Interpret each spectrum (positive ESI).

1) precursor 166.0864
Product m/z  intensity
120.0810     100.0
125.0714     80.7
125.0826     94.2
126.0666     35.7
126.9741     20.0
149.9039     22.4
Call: Likely formula C9H11NO2 ([M+H]+, ion C9H12NO2+). Retention 384 s.

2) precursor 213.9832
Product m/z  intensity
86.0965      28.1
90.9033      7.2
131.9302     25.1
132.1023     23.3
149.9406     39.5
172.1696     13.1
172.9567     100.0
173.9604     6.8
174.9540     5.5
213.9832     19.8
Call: Reads as inorganic or metal-containing ion. Retention 375 s.

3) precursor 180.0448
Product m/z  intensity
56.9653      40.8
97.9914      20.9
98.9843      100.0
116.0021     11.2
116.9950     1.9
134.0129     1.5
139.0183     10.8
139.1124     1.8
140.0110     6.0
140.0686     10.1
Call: Reads as calcium adduct ion (CaC6H10N3O+). Retention 346 s.

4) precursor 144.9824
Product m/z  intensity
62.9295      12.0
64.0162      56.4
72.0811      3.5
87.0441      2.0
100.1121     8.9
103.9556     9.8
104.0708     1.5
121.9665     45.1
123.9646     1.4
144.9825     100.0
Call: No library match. Formula: undetermined. Retention 377 s.

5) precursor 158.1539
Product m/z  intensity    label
55.0547      2.9
72.0811      100.0        C4H10N+ (C5H10O lost)
76.0396      20.2
110.0203     1.8
117.0281     8.7
118.0284     1.5
118.0865     38.9
154.9905     1.6
158.1540     1.2          C9H20NO+ (precursor)
Call: Likely formula C9H19NO ([M+H]+, ion C9H20NO+). Retention 380 s.

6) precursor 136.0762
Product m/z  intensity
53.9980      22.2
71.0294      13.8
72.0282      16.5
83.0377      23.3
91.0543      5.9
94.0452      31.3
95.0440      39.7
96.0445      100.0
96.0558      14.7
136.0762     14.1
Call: The ion is C8H10NO+. Retention 350 s.

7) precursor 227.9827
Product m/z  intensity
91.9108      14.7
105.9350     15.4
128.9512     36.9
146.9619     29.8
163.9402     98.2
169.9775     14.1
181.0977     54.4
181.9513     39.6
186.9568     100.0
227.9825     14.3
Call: Reads as inorganic or metal-containing ion. Retention 335 s.

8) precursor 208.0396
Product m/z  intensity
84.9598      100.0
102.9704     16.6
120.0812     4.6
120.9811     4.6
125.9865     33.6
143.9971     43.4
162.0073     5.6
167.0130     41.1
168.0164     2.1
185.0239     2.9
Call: Reads as calcium adduct ion (CaC7H10N3O2+). Retention 337 s.

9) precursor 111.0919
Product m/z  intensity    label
67.0548      1.6          C5H7+ (CH4N2 lost)
70.0655      27.0         C4H8N+ (C2H3N lost)
95.0602      2.2          C5H7N2+ (CH4 lost)
111.0919     100.0        C6H11N2+ (precursor)
Call: The ion is C6H11N2+. This scan alone may not settle the call. Retention 389 s.

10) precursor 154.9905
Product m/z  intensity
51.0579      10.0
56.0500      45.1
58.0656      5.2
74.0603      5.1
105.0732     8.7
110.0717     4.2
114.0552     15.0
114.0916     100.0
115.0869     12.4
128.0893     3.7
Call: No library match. Formula: undetermined. Retention 348 s.

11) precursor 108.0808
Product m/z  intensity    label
66.0774      2.6
80.0497      13.4         C5H6N+ (C2H4 lost)
108.0809     100.0        C7H10N+ (precursor)
Call: Likely formula C7H9N ([M+H]+, ion C7H10N+). This scan alone may not settle the call. Retention 393 s.
Structure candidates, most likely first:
  0.26 3-ethylpyridine, CCc1cccnc1 as [M+H]+
  0.06 1-ethylpyridin-1-ium, CC[n+]1ccccc1 as [M]+
  0.68 other

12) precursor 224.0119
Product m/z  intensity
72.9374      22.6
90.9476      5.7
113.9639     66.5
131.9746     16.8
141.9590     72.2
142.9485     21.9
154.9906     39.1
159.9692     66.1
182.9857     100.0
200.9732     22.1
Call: Reads as inorganic or metal-containing ion. Retention 339 s.

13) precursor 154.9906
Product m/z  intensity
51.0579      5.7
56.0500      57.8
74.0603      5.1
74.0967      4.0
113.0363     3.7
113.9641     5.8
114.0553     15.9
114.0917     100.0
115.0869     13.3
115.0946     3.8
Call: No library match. Formula: undetermined. Retention 323 s.

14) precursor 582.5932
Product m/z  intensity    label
74.0966      9.5          C4H12N+
224.7690     4.3
281.2951     33.4         C18H37N2+
282.2794     100.0        C18H36NO+
283.2824     19.8
299.3059     26.4         C18H39N2O+
358.1779     4.3
363.2019     4.6
537.5357     7.6          C34H69N2O2+ (C2H7N lost)
551.1683     4.8
Call: [M+NH4]+ of C36H72N2O2; a weak lead is N-[2-(hexadecanoylamino)ethyl]octadecanamide, CCCCCCCCCCCCCCCCCC(=O)NCCNC(=O)CCCCCCCCCCCCCCC or something close to it. Retention 406 s.
Structure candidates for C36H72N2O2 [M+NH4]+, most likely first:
  0.62 N-[2-(hexadecanoylamino)ethyl]octadecanamide, CCCCCCCCCCCCCCCCCC(=O)NCCNC(=O)CCCCCCCCCCCCCCC
  0.38 other

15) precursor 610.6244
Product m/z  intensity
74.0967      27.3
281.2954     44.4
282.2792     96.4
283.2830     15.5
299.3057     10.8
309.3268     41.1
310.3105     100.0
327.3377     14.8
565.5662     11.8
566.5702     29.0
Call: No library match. Formula candidates: C38H80N3O2+ (score 0.82, explains 71%). The first would be C38H79N3O2 as [M+H]+. Under C38H80N3O2+: main product ions: 565.5662 C36H73N2O2+, 327.3377 C20H43N2O+, 310.3105 C20H40NO+, 309.3268 C20H41N2+, 299.3057 C18H39N2O+, 282.2792 C18H36NO+, 281.2954 C18H37N2+, 74.0967 C4H12N+. Mass differences fit C2H7N to 565.5662. Retention 390 s.

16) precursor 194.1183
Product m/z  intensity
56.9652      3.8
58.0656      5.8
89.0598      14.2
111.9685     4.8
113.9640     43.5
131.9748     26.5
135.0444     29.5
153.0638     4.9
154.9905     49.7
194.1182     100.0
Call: Likely formula C11H15NO2 ([M+H]+, ion C11H16NO2+). Retention 338 s.

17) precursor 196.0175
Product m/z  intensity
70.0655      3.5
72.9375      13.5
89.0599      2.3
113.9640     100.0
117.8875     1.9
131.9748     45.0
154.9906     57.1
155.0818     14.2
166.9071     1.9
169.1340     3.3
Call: Reads as inorganic or metal-containing ion. Retention 322 s.

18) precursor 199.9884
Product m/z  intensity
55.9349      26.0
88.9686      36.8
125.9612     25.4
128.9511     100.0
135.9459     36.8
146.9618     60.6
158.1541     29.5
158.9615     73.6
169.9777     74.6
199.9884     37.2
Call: Reads as iron adduct ion (FeC5H8N2O3+). Retention 348 s.

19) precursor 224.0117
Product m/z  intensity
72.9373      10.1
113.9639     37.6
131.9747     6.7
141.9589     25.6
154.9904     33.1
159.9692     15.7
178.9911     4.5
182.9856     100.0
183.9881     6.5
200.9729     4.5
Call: Reads as inorganic or metal-containing ion. Retention 382 s.

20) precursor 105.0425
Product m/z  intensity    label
58.0656      7.7
60.0812      97.3
61.0845      8.7
64.0162      100.0        C2H3NNa+ (C2H3N lost)
Call: Ion formula probably C4H6N2Na+. This scan alone may not settle the call. Retention 409 s.

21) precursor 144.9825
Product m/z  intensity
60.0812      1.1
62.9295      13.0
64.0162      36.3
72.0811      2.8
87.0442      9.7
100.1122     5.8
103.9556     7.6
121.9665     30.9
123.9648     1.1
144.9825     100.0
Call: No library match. Formula: undetermined. Retention 387 s.

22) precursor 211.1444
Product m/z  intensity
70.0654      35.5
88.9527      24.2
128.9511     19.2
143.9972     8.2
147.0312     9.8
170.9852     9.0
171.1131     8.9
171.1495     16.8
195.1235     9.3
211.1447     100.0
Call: Likely formula C11H18N2O2 ([M+H]+, ion C11H19N2O2+). Retention 323 s.

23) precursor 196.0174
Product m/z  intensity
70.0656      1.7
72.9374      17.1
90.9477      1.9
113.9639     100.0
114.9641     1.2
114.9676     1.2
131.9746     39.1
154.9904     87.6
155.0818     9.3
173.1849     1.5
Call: Reads as inorganic or metal-containing ion. Retention 360 s.

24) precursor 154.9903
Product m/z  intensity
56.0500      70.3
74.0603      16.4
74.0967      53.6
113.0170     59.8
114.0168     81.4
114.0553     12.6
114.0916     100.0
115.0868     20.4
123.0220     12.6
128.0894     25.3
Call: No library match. Formula: undetermined. Retention 376 s.

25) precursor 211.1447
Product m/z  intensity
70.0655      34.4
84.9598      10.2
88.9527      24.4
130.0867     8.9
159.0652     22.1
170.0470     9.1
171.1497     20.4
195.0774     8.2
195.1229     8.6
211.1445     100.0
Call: The ion is C11H19N2O2+. Retention 344 s.

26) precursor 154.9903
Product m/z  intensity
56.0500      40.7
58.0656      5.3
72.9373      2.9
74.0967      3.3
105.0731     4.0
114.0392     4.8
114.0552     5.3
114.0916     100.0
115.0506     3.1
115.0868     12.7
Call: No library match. Formula: undetermined. Retention 336 s.

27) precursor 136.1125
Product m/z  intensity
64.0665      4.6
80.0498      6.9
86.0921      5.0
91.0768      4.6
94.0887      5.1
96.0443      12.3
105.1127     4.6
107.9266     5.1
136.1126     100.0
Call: The ion is C9H14N+. This scan alone may not settle the call. Retention 393 s.

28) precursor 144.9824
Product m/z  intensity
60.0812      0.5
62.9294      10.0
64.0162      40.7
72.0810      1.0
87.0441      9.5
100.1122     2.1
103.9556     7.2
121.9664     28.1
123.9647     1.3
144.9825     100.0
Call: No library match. Formula: undetermined. Retention 397 s.

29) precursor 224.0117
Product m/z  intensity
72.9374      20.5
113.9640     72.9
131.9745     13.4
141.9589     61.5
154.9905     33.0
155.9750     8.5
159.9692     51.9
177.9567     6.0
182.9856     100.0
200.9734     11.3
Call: Reads as inorganic or metal-containing ion. Retention 361 s.

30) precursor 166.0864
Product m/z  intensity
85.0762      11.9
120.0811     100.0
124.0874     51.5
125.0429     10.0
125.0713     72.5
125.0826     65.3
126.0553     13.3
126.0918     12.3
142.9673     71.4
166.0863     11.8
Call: Likely formula C9H11NO2 ([M+H]+, ion C9H12NO2+). Retention 363 s.

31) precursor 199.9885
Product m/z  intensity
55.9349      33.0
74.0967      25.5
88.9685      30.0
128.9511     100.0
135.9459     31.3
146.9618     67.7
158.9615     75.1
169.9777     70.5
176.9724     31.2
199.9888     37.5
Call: Reads as inorganic or metal-containing ion. Retention 325 s.

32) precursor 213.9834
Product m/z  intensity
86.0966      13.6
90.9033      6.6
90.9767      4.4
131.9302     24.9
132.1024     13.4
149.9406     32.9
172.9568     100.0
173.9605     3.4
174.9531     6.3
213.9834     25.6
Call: Reads as inorganic or metal-containing ion. Retention 418 s.

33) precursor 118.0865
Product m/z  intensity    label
59.0734      3.7
61.0035      2.5
72.0811      27.7         C4H10N+ (CH2O2 lost)
100.1121     28.8
118.0865     100.0        C5H12NO2+ (precursor)
Call: The ion is C5H12NO2+. Retention 401 s.

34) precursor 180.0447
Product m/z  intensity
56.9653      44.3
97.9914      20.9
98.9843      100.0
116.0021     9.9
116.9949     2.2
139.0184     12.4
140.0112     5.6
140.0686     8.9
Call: Reads as calcium adduct ion (CaC6H10N3O+). Retention 336 s.

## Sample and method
Organism or sample type: Staphylococcus aureus
Acquired on: Q Exactive
Preparation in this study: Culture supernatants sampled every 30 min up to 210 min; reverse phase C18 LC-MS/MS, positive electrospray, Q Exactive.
Time: 060 min
Medium: RPMI + 10% LB
Method: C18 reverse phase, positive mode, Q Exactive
Material: culture supernatant
Data set: U01 ReDU-MS2 Staphylococcus Aureus USA300 Orbitrap Tandem MS
Repository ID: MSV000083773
